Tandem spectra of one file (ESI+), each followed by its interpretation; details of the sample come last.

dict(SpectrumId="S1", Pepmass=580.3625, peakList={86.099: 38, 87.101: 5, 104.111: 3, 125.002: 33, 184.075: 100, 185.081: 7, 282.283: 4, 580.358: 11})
Ion C28H55NO9P+, likely [M+H]+ of C28H54NO9P; structure open. Likely class: Glycerophospholipids. Retention time: 8.7 min.

dict(SpectrumId="S2", Pepmass=794.5684, peakList={79.057: 13, 81.072: 12, 83.088: 6, 85.104: 6, 86.099: 20, 91.057: 18, 93.072: 12, 95.088: 13, 105.072: 9, 107.089: 5, 109.105: 6, 117.073: 7, 119.089: 9, 121.106: 3, 125.003: 20, 133.103: 4, 145.101: (5, "C11H13+"), 159.121: 3, 184.076: 100, 185.079: 14, 186.081: 7, 197.085: 3, 310.311: (8, "C20H40NO+"), 341.305: (6, "C21H41O3+"), 651.536: 26, 652.536: 14, 653.550: (26, "C43H73O4+"), 654.551: 14, 655.560: 6, 792.554: 5, 794.570: (5, "C45H81NO8P+ (precursor)")})
Tentative composition C45H81NO8P+. Likely class: Glycerophospholipids. Retention time: 7.2 min.

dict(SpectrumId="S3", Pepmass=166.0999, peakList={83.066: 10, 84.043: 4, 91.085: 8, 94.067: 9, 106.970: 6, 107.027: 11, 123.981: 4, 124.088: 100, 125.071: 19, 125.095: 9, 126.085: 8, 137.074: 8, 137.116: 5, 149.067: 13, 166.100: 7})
Mass differences fit C2H2O to 124.088, C3H9N to 107.027. No formula scored well. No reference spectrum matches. Retention time: 7.7 min.

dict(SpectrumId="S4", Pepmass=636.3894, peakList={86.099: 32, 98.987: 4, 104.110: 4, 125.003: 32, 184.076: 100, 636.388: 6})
Tentative composition C31H59NO10P+. Retention time: 8.8 min.

dict(SpectrumId="S5", Pepmass=311.0834, peakList={92.052: (100, "C3H10NS+"), 107.060: (19, "C6H7N2+"), 108.045: (25, "C6H6NO+"), 110.065: 19, 124.080: 16, 127.054: (16, "C10H7+"), 131.081: (12, "C5H11N2O2+"), 154.064: 10, 155.978: 8, 156.080: (66, "C11H10N+"), 173.055: (5, "C6H9N2O4+"), 202.140: 13, 231.081: 12, 237.239: 9, 238.129: 21, 247.108: 7, 254.107: 15, 309.136: 18, 309.166: 13, 309.358: 5})
[M+H]+ of C12H14N4O4S; best candidate, uncertain: Sulfadimethoxine, COc1cc(NS(=O)(=O)c2ccc(N)cc2)nc(OC)n1. This scan alone may not settle the call. Retention time: 8.2 min.
Possible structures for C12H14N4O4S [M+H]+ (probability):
Sulfadimethoxine, COc1cc(NS(=O)(=O)c2ccc(N)cc2)nc(OC)n1: 54%
Sulfadoxine, COc1ncnc(NS(=O)(=O)c2ccc(N)cc2)c1OC: 9%
sulphamoprine, COc1cc(OC)nc(NS(=O)(=O)c2ccc(N)cc2)n1: 5%
none of these: 32%

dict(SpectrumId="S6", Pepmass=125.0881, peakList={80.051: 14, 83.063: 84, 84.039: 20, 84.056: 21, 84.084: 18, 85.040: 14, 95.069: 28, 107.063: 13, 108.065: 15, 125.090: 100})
No formula scored well. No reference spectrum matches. Retention time: 7.6 min.

dict(SpectrumId="S7", Pepmass=794.5655, peakList={79.057: 13, 81.072: 7, 83.088: 4, 86.099: 18, 87.102: 4, 91.057: 13, 93.072: 11, 95.088: 10, 107.089: 4, 109.103: 5, 119.087: 8, 125.002: 20, 131.087: 5, 133.104: 3, 147.120: 3, 184.076: 100, 185.077: 19, 186.078: 7, 310.311: (5, "C20H40NO+"), 341.305: (4, "C21H41O3+"), 651.541: 33, 652.535: 12, 653.549: 14, 654.550: 4, 655.571: (4, "C43H75O4+"), 790.620: 3, 792.551: 4, 794.557: 4})
Tentative composition C45H81NO8P+. Likely class: Glycerophospholipids. Retention time: 7.8 min.

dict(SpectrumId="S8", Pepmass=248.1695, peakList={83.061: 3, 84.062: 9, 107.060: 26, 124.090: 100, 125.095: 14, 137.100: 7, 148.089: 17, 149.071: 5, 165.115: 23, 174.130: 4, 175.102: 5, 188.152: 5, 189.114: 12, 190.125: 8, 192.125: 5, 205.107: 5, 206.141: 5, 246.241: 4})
Tentative composition C12H19N6+. What was isolated is the M+1 isotope of that ion. Retention time: 8.7 min.

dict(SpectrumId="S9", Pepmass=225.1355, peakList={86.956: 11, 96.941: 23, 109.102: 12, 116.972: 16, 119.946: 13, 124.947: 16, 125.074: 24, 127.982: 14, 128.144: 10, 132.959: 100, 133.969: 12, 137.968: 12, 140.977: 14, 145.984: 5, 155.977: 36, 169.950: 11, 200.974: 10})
Fragments with one fitting formula: 128.144 C8H18N+, 109.102 C8H13+. No formula scored well. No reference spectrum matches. Retention time: 8.8 min.

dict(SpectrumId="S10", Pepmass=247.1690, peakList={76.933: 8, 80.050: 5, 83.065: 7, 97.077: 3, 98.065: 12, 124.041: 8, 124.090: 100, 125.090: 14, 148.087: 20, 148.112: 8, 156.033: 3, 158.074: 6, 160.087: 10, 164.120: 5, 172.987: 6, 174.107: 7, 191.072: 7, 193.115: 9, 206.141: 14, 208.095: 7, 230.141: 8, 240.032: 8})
Tentative composition C16H23O2+. Retention time: 8.9 min.

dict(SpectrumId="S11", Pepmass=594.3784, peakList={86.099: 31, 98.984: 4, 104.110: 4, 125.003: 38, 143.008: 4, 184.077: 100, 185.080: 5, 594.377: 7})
Probably PC 21:1;O, C29H57NO9P, as [M]+. Retention time: 8.8 min.

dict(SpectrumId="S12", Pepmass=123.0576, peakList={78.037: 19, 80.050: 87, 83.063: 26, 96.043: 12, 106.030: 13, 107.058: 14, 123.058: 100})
Mass differences fit NH3 to 106.030, CH3NO to 78.037. Fragments with one fitting formula: 80.050 C5H6N+. No formula scored well. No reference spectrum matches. Retention time: 7.2 min.

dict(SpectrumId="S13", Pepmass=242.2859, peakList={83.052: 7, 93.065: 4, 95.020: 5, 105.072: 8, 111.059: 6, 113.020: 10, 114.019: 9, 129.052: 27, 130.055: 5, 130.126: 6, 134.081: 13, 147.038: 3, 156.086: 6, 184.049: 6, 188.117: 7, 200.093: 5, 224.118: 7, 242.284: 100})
Tentative composition C16H36N+. This scan alone may not settle the call. Retention time: 8.7 min.

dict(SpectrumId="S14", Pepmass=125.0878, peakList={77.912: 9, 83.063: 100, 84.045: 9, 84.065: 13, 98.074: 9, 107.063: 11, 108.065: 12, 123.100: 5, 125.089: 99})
No formula scored well. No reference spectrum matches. Retention time: 8.7 min.

dict(SpectrumId="S15", Pepmass=602.3477, peakList={83.086: (5, "C6H11+"), 85.035: 5, 86.099: 73, 93.072: 10, 95.089: 7, 100.993: 4, 104.108: (8, "C5H14NO+"), 119.089: 3, 125.002: 40, 134.095: 3, 136.021: 5, 139.006: 3, 143.082: 3, 146.986: 8, 167.065: 3, 177.055: 3, 183.982: 5, 184.047: 4, 184.076: 100, 185.081: 7, 188.108: 3, 197.082: 3, 200.165: 4, 269.169: 4, 277.129: 3, 397.302: 4, 419.278: (27, "C25H39O5+"), 420.282: 13, 543.267: 11, 544.272: (6, "C26H43NO9P+"), 561.335: 4, 585.311: 3})
Probably PC 22:4;O, C30H52NO9P, as [M+H]+. Retention time: 8.8 min.

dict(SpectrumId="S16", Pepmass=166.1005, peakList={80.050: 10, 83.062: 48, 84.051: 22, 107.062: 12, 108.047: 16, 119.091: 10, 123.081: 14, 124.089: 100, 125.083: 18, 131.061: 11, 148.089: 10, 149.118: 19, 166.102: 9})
Mass differences fit H2O to 148.089, C2H2O to 124.089. No formula scored well. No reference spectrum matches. Retention time: 8.2 min.

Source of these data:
Organism: Mus musculus
Mass spectrometer: maXis
Run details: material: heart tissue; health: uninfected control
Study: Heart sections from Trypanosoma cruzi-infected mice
